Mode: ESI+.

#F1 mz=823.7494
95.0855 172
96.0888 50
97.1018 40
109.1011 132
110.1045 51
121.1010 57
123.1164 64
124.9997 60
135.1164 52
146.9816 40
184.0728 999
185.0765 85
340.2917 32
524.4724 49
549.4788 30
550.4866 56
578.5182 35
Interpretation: Small ions: 135.1164 C10H15+, 123.1164 C9H15+, 121.1010 C9H13+, 109.1011 C8H13+, 95.0855 C7H11+. No confident formula. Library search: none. RT 69.3 min.

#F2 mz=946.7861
311.2982 48
599.5652 47
601.5569 999 C40H73O3+
603.6344 31
625.5433 66
647.5183 168
649.6613 99 C47H85+
911.7145 41
929.8877 415
Interpretation: Tentative composition C61H104NO6+. Estimated probability 0.74. RT 68.8 min.

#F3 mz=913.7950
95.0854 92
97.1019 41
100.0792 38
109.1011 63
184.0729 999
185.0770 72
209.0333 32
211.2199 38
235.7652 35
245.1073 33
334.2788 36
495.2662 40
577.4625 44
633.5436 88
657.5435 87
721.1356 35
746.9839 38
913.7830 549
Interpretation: Small ions: 109.1011 C8H13+, 95.0854 C7H11+. No confident formula. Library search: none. RT 69.2 min.

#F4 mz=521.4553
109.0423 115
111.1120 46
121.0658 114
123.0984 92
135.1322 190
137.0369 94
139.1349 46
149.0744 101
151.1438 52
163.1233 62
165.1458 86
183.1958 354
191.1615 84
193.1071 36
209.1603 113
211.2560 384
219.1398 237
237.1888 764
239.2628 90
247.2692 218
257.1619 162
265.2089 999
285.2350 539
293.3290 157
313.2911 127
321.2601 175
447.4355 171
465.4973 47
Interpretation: Ion formula C33H61O4+; adduct and structure open. This scan alone may not settle the call. RT 69.0 min.

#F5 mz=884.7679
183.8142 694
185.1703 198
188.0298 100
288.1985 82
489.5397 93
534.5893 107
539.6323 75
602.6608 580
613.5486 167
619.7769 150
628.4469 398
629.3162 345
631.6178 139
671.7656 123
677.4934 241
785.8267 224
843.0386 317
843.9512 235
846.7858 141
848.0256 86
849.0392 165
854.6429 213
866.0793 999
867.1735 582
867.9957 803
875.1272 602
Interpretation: Tentative composition C56H102NO6+. RT 69.1 min.

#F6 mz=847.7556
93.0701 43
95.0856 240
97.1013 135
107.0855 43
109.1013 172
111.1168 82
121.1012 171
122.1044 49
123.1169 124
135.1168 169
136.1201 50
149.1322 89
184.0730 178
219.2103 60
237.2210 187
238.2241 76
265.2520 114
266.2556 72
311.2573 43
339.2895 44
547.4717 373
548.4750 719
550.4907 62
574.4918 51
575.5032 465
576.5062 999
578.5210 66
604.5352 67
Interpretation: Ion formula C53H100NO6+; adduct and structure open. The selected precursor is its M+1 isotope peak. Estimated probability 0.98. RT 69.0 min.

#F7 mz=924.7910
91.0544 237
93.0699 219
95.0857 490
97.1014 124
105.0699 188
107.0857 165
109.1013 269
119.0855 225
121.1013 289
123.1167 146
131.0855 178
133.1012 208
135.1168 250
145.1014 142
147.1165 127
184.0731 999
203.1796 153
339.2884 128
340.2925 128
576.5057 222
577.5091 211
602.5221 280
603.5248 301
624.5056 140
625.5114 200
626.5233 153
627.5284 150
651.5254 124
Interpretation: Small ions: 147.1165 C11H15+, 145.1014 C11H13+, 135.1168 C10H15+, 133.1012 C10H13+, 131.0855 C10H11+, 123.1167 C9H15+, 121.1013 C9H13+, 119.0855 C9H11+, 109.1013 C8H13+, 107.0857 C8H11+, 105.0699 C8H9+, 97.1014 C7H13+, 95.0857 C7H11+, 93.0699 C7H9+, 91.0544 C7H7+. Possible markers: 91.0544 (benzyl or tropylium). No confident formula. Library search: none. RT 69.1 min.

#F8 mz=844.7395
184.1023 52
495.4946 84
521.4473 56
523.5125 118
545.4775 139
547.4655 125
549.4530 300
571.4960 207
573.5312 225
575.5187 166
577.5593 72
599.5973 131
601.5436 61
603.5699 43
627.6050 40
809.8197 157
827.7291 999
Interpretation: Tentative composition C53H98NO6+. RT 68.7 min.

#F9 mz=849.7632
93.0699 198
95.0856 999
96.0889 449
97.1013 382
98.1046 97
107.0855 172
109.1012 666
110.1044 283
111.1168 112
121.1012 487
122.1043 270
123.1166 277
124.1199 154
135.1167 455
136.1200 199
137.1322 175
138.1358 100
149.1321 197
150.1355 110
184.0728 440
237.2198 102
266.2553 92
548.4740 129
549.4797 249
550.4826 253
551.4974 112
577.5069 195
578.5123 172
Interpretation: Small ions: 149.1321 C11H17+, 137.1322 C10H17+, 135.1167 C10H15+, 123.1166 C9H15+, 121.1012 C9H13+, 111.1168 C8H15+, 109.1012 C8H13+, 107.0855 C8H11+, 97.1013 C7H13+, 95.0856 C7H11+, 93.0699 C7H9+. No confident formula. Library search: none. RT 69.1 min.

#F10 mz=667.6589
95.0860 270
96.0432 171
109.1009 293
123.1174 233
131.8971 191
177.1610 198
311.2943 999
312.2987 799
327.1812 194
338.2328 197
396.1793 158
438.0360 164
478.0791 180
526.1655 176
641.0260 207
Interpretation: Small ions: 123.1174 C9H15+, 109.1009 C8H13+, 95.0860 C7H11+. No confident formula. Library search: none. RT 68.7 min.

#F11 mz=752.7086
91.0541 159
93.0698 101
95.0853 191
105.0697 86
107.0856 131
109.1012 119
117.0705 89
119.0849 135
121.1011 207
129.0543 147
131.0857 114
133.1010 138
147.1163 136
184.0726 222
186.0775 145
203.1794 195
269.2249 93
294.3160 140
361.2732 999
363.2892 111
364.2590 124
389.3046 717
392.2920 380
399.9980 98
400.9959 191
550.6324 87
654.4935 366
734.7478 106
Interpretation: Small ions: 147.1163 C11H15+, 133.1010 C10H13+, 131.0857 C10H11+, 121.1011 C9H13+, 119.0849 C9H11+, 117.0705 C9H9+, 109.1012 C8H13+, 107.0856 C8H11+, 105.0697 C8H9+, 95.0853 C7H11+, 93.0698 C7H9+, 91.0541 C7H7+. Possible markers: 91.0541 (benzyl or tropylium). Tentative formulas, best first: C47H94NO5+ 0.30. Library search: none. RT 68.8 min.

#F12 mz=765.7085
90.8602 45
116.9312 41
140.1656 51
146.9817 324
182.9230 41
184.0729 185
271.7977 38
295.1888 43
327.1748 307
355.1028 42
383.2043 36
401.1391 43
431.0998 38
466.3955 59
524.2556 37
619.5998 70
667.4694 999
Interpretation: Tentative composition C47H93N2O5+. This ion alone may not settle the call. Some main peaks are unassigned, so the spectrum may be mixed. RT 68.7 min.

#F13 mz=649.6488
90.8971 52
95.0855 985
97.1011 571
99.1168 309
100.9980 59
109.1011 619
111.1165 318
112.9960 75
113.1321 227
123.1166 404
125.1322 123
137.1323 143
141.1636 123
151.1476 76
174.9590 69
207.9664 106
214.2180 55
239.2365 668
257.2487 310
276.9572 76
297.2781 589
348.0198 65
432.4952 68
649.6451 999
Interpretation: Tentative formulas, best first: C43H85O3+ 0.81. If right, neutral C43H84O3, [M+H]+. Assuming C43H85O3+: main product ions: 297.2781 C19H37O2+, 257.2487 C16H33O2+, 239.2365 C16H31O+, 151.1476 C11H19+, 141.1636 C10H21+, 137.1323 C10H17+, 125.1322 C9H17+, 123.1166 C9H15+, 113.1321 C8H17+, 111.1165 C8H15+, 109.1011 C8H13+, 99.1168 C7H15+, 97.1011 C7H13+, 95.0855 C7H11+. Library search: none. RT 68.7 min.

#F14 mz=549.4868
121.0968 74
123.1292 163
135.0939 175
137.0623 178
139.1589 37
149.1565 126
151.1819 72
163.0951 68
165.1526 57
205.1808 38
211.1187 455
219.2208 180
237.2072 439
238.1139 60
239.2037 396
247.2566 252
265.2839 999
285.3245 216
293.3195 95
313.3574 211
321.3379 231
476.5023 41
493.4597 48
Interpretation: Ion formula C35H65O4+; adduct and structure open. This scan alone may not settle the call. RT 68.9 min.

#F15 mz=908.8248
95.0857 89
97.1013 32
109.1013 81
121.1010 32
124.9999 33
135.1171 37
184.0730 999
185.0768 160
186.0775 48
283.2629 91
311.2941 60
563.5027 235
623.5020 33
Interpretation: Small ions: 109.1013 C8H13+, 95.0857 C7H11+. No confident formula. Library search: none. RT 69.1 min.

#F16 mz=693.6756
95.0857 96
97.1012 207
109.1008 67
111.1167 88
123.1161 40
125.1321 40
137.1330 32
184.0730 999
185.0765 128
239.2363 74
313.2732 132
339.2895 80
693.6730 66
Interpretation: Small ions: 111.1167 C8H15+, 109.1008 C8H13+, 97.1012 C7H13+, 95.0857 C7H11+. No confident formula. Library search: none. RT 68.7 min.

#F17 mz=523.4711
95.0856 861 C7H11+
96.0888 28
97.1012 245 C7H13+
109.1012 599 C8H13+
111.1168 160 C8H15+
123.1167 337 C9H15+
125.1323 30
137.1324 152 C10H17+
151.1477 48 C11H19+
193.1949 38 C14H25+
211.2051 224 C14H27O+
221.2256 31
239.2365 141 C16H31O+
523.4708 999 C33H63O4+ precursor
Interpretation: Tentative composition C33H63O4+. RT 68.9 min.

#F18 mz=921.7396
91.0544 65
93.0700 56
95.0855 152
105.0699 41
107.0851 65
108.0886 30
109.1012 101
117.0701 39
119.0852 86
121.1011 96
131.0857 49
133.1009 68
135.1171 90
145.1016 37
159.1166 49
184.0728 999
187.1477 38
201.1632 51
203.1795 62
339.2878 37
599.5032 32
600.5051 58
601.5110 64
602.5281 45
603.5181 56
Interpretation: Small ions: 135.1171 C10H15+, 133.1009 C10H13+, 121.1011 C9H13+, 119.0852 C9H11+, 109.1012 C8H13+, 107.0851 C8H11+, 95.0855 C7H11+, 93.0700 C7H9+, 91.0544 C7H7+. No confident formula. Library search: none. RT 68.5 min.

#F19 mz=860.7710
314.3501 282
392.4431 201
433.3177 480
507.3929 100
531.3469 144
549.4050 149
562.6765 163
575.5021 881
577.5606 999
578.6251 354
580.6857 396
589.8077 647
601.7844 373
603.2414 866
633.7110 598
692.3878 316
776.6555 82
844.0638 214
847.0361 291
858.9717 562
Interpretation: Ion formula C54H102NO6+; adduct and structure open. RT 69.4 min.

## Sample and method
Organism or sample type: Homo sapiens
Instrument: LTQ Orbitrap Velos
Study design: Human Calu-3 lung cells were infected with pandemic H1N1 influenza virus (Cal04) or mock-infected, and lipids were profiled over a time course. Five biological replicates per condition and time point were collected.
Extract: MPLEx chloroform/methanol, organic phase (lipids)
Strain: Calu-3
Time: 36 h
Treatment: pandemic H1N1 influenza virus (Cal04)
Material: cultured lung cells, lipid extract
Method: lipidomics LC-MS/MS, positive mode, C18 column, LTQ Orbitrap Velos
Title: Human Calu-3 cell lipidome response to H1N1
